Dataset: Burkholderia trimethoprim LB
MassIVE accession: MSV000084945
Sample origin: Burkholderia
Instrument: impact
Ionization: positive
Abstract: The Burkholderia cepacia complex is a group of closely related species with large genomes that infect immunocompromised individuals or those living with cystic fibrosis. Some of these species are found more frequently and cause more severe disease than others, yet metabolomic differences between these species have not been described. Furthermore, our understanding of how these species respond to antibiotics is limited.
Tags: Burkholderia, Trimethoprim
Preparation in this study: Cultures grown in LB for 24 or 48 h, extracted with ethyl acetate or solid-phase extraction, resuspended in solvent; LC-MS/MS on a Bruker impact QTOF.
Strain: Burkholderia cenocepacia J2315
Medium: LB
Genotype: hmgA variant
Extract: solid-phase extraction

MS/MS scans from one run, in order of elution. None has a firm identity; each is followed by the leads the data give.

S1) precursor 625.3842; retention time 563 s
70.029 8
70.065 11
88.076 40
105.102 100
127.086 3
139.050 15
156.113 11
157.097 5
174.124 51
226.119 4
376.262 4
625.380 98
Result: Fragments with one fitting formula: 174.124 C7H16N3O2+, 157.097 C7H13N2O2+, 156.113 C7H14N3O+, 139.050 C6H7N2O2+, 105.102 C4H13N2O+, 88.076 C4H10NO+, 70.065 C4H8N+, 70.029 C3H4NO+. Formula candidates: C31H53N4O9+ (96% of fragment height).

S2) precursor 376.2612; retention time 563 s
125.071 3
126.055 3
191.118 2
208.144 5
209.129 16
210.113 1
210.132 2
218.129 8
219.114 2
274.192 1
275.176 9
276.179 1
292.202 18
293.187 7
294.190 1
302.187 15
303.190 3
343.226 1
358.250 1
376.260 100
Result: [M+H]+ of C21H33N3O3, probably CC(C)(C)C(=O)Nc1cc(NC(=O)C(C)(C)C)cc(NC(=O)C(C)(C)C)c1. Class: Benzene and substituted derivatives. Estimated probability 0.71.
Structure candidates for C21H33N3O3 [M+H]+, most likely first: CC(C)(C)C(=O)Nc1cc(NC(=O)C(C)(C)C)cc(NC(=O)C(C)(C)C)c1 71% | none of these 29%
Fragment ions: 376.260: C21H34N3O3+ (precursor) | 358.250: C21H32N3O2+ | 302.187: C17H24N3O2+ | 293.187: C19H23N3+• | 292.202: C16H26N3O2+ (*Nc1cc(NC(=O)C(C)(C)C)cc(NC(=O)C(C)(C)C)c1) | 275.176: C16H23N2O2+ (*c1cc(NC(=O)C(C)(C)C)cc(NC(=O)C(C)(C)C)c1) | 274.192: C16H24N3O+ | 219.114: C12H15N2O2+ | 218.129: C12H16N3O+ | 209.129: C11H17N2O2+ | 208.144: C11H18N3O+ | 191.118: C11H15N2O+ | 126.055: C6H8NO2+ | 125.071: C6H9N2O+

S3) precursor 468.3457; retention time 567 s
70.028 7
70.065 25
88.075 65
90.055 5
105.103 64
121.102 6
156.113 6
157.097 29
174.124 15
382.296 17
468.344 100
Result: Tentative composition C25H46N3O5+. Estimated probability 0.67.
Fragment ions: 468.344: C25H46N3O5+ (precursor) | 382.296: C22H40NO4+ | 174.124: C7H16N3O2+ | 157.097: C7H13N2O2+ | 156.113: C7H14N3O+ | 105.103: C4H13N2O+ | 90.055: C3H8NO2+ | 88.075: C4H10NO+ | 70.065: C4H8N+ | 70.028: C3H4NO+

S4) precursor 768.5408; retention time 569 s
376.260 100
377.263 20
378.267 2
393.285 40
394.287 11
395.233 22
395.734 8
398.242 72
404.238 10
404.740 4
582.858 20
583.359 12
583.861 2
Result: Tentatively CC(C)(C)C(=O)Nc1cc(NC(=O)C(C)(C)C)cc(NC(=O)C(C)(C)C)c1 (C21H33N3O3, [2M+NH4]+). This ion alone may not settle the call. Estimated probability 0.59.
Fragment ions: 583.359: C31H47N6O5+ | 404.238: C30H30N+ | 395.233: C24H31N2O3+ | 393.285: C21H37N4O3+ | 376.260: C21H34N3O3+

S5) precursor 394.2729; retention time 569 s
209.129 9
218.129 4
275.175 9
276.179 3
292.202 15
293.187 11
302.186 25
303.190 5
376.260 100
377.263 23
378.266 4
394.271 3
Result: Ion C21H36N3O4+, likely [M+H]+ of C21H35N3O4; structure open. Estimated probability 0.81.
Structure candidates for C21H35N3O4 [M+H]+, most likely first: CC(C)(C)C(=O)NCC1OC(Cc2cc(CN3CCCCC3)on2)CCC1O (in silico) 10% | none of these 90%
Fragment ions: 394.271: C21H36N3O4+ (precursor) | 376.260: C21H34N3O3+ | 293.187: C16H25N2O3+ | 292.202: C16H26N3O2+ | 275.175: C16H23N2O2+ | 209.129: C11H17N2O2+

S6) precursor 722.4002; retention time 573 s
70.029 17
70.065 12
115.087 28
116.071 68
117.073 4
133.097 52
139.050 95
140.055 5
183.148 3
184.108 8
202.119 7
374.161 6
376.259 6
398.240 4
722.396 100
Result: Fragments with one fitting formula: 139.050 C6H7N2O2+, 133.097 C5H13N2O2+, 116.071 C5H10NO2+, 115.087 C5H11N2O+, 70.065 C4H8N+, 70.029 C3H4NO+. Formula candidates: C35H56N5O11+ (92% of fragment height).

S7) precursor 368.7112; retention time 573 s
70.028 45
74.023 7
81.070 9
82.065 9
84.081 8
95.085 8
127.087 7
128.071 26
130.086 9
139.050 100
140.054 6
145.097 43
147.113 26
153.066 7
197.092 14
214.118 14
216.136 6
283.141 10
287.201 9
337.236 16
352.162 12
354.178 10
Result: Fragments with one fitting formula: 153.066 C7H9N2O2+, 147.113 C6H15N2O2+, 145.097 C6H13N2O2+, 139.050 C6H7N2O2+, 130.086 C6H12NO2+, 128.071 C6H10NO2+, 127.087 C6H11N2O+, 95.085 C7H11+, 84.081 C5H10N+, 82.065 C5H8N+, 81.070 C6H9+, 70.028 C3H4NO+.

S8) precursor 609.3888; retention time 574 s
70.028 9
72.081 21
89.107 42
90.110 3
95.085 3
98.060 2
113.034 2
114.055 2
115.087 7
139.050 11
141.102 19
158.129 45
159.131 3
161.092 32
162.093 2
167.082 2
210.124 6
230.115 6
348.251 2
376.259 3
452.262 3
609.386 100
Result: Fragments with one fitting formula: 161.092 C6H13N2O3+, 158.129 C7H16N3O+, 141.102 C7H13N2O+, 139.050 C6H7N2O2+, 115.087 C5H11N2O+, 114.055 C5H8NO2+, 113.034 C4H5N2O2+, 95.085 C7H11+, 89.107 C4H13N2+, 72.081 C4H10N+, 70.028 C3H4NO+.

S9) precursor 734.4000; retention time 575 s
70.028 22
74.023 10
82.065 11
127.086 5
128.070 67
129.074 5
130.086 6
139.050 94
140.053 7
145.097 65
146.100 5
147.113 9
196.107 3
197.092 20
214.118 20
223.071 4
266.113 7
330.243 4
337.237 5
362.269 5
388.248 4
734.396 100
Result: Fragments with one fitting formula: 147.113 C6H15N2O2+, 145.097 C6H13N2O2+, 139.050 C6H7N2O2+, 128.070 C6H10NO2+, 127.086 C6H11N2O+, 82.065 C5H8N+, 74.023 C2H4NO2+, 70.028 C3H4NO+.

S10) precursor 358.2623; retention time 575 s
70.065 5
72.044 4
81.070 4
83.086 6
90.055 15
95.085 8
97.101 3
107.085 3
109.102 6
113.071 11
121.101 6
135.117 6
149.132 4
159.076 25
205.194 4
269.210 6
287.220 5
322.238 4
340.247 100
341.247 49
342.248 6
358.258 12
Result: Tentative composition C19H36NO5+. Estimated probability 0.65.
Fragment ions: 358.258: C19H36NO5+ (precursor) | 340.247: C19H34NO4+ | 269.210: C16H29O3+ | 205.194: C15H25+ | 149.132: C11H17+ | 135.117: C10H15+ | 121.101: C9H13+ | 109.102: C8H13+ | 95.085: C7H11+ | 90.055: C3H8NO2+ | 83.086: C6H11+ | 81.070: C6H9+ | 70.065: C4H8N+

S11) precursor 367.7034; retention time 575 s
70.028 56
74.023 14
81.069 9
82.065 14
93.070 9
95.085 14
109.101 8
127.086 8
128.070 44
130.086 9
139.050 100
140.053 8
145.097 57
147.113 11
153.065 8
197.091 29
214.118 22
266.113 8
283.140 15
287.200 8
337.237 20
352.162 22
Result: Fragments with one fitting formula: 147.113 C6H15N2O2+, 145.097 C6H13N2O2+, 139.050 C6H7N2O2+, 130.086 C6H12NO2+, 128.070 C6H10NO2+, 109.101 C8H13+, 95.085 C7H11+, 93.070 C7H9+, 82.065 C5H8N+, 81.069 C6H9+, 74.023 C2H4NO2+, 70.028 C3H4NO+.

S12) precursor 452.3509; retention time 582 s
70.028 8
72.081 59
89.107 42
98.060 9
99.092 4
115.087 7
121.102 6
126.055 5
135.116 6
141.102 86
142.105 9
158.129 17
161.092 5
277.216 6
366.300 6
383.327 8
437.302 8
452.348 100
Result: Fragments with one fitting formula: 161.092 C6H13N2O3+, 158.129 C7H16N3O+, 141.102 C7H13N2O+, 135.116 C10H15+, 126.055 C6H8NO2+, 121.102 C9H13+, 115.087 C5H11N2O+, 98.060 C5H8NO+, 89.107 C4H13N2+, 72.081 C4H10N+, 70.028 C3H4NO+. Formula candidates: C25H46N3O4+ (91% of fragment height).

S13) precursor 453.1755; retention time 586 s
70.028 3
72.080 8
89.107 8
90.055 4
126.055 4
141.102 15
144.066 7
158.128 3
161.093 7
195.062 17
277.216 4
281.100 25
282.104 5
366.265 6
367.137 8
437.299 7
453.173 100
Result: Tentatively CC1CC(=O)OC(C)CC(=O)OC(C)CC(=O)OC(C)CC(=O)OC(C)CC(=O)O1 (C20H30O10, [M+Na]+).

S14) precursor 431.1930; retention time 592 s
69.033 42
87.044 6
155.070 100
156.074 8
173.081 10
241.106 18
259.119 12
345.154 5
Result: Ion C20H31O10+, likely [M+H]+ of C20H30O10; structure open. Class: Carboxylic acids and derivatives. Estimated probability 0.85.
Structure candidates for C20H30O10 [M+H]+, most likely first: CC1CC(=O)OC(C)CC(=O)OC(C)CC(=O)OC(C)CC(=O)OC(C)CC(=O)O1 55% | none of these 45%
Fragment ions: 345.154: C16H25O8+ | 241.106: C12H17O5+ | 173.081: C8H13O4+ | 155.070: C8H11O3+ | 87.044: C4H7O2+ | 69.033: C4H5O+

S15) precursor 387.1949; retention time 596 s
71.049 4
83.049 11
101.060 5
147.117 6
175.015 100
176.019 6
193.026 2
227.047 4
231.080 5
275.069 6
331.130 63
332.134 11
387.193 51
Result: Tentative composition C19H32O6P+. Estimated probability 0.66.
Structure candidates for C19H31O6P [M+H]+, most likely first: CC(C)(C)c1ccc(OP2(=O)OCC(CO)(CO)CO2)c(C(C)(C)C)c1 (in silico) 18% | none of these 82%
Fragment ions: 387.193: C19H32O6P+ (precursor) | 331.130: C15H24O6P+ | 227.047: C10H12O4P+ | 175.015: C6H8O4P+ | 147.117: C11H15+ | 101.060: C5H9O2+ | 83.049: C5H7O+

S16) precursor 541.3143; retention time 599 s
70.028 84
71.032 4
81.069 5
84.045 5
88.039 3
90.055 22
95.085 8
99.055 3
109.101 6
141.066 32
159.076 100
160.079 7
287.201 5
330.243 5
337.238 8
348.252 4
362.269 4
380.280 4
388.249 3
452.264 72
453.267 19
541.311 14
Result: Tentative composition C27H45N2O9+. Estimated probability 0.68.
Fragment ions: 541.311: C27H45N2O9+ (precursor) | 452.264: C24H38NO7+ | 362.269: C22H36NO3+ | 348.252: C21H34NO3+ | 337.238: C20H33O4+ | 330.243: C21H32NO2+ | 287.201: C19H27O2+ | 159.076: C6H11N2O3+ | 141.066: C6H9N2O2+ | 109.101: C8H13+ | 95.085: C7H11+ | 90.055: C3H8NO2+ | 84.045: C4H6NO+ | 81.069: C6H9+ | 70.028: C3H4NO+

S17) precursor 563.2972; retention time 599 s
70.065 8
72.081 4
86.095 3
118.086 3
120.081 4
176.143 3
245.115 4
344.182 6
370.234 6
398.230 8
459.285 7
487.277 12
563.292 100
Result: Fragments with one fitting formula: 120.081 C8H10N+, 118.086 C5H12NO2+, 72.081 C4H10N+, 70.065 C4H8N+. Commonly read as 120.081 (phenylalanine immonium), 70.065 (proline immonium), though other structures fit.

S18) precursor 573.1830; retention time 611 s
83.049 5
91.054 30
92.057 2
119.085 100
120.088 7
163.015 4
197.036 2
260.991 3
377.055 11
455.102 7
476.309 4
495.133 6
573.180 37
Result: Fragments with one fitting formula: 119.085 C9H11+, 91.054 C7H7+. Commonly read as 91.054 (benzyl or tropylium), though other structures fit.

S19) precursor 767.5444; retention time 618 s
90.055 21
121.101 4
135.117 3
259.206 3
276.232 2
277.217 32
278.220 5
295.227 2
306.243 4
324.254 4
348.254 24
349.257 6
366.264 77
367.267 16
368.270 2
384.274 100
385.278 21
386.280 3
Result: Tentative composition C42H75N2O10+. Estimated probability 0.71.
Fragment ions: 384.274: C21H38NO5+ | 366.264: C21H36NO4+ | 348.254: C21H34NO3+ | 306.243: C19H32NO2+ | 277.217: C18H29O2+ | 90.055: C3H8NO2+

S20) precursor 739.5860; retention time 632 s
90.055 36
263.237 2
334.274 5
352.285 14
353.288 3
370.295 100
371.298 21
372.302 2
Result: A weak lead: FA 18:1;O amide of alanine, C21H39NO4, [2M+H]+. This ion alone may not settle the call. Estimated probability 0.50.
Fragment ions: 370.295: C21H40NO4+ | 352.285: C21H38NO3+ | 334.274: C21H36NO2+ | 90.055: C3H8NO2+

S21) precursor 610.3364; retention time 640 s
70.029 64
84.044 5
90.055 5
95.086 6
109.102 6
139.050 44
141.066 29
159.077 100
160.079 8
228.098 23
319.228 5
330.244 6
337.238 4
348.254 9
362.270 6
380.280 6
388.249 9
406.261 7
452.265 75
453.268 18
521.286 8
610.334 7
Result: Fragments with one fitting formula: 159.077 C6H11N2O3+, 141.066 C6H9N2O2+, 139.050 C6H7N2O2+, 109.102 C8H13+, 95.086 C7H11+, 90.055 C3H8NO2+, 70.029 C3H4NO+. Formula candidates: C30H48N3O10+ (93% of fragment height).

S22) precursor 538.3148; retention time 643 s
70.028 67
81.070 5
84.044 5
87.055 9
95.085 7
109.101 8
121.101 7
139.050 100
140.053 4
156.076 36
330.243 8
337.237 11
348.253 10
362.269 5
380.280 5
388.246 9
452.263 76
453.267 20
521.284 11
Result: Fragments with one fitting formula: 139.050 C6H7N2O2+, 121.101 C9H13+, 109.101 C8H13+, 95.085 C7H11+, 87.055 C3H7N2O+, 81.070 C6H9+, 70.028 C3H4NO+.
